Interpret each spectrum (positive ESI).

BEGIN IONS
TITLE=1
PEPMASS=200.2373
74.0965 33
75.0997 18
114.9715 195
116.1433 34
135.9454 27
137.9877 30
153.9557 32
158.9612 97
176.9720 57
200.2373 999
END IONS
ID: Tentative composition C13H30N+. The call may need more than this one scan. RT 6.9 min.

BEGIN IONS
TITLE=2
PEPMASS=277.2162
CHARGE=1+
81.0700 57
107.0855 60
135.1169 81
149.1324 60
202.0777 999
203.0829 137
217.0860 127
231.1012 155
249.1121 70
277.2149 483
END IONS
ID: Ion C18H29O2+, likely [M+H]+ of C18H28O2; structure open. Much of the strong signal is not assigned to this ion. RT 6.9 min.

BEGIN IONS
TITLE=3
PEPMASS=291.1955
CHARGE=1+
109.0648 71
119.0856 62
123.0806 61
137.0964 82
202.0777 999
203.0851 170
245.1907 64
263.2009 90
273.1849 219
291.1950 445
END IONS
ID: Ion formula C18H27O3+; adduct and structure open. RT 7.0 min.

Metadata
Listed for the study as a whole: Synechococcus, environmental samples
Acquired on: Orbitrap Exploris 480
Material: algal extract only
Method: Pos mode, MS2, Orbitrap Exploris 480, C18
Study: DOM Interlab Ring Trial LCMS - Lab 26
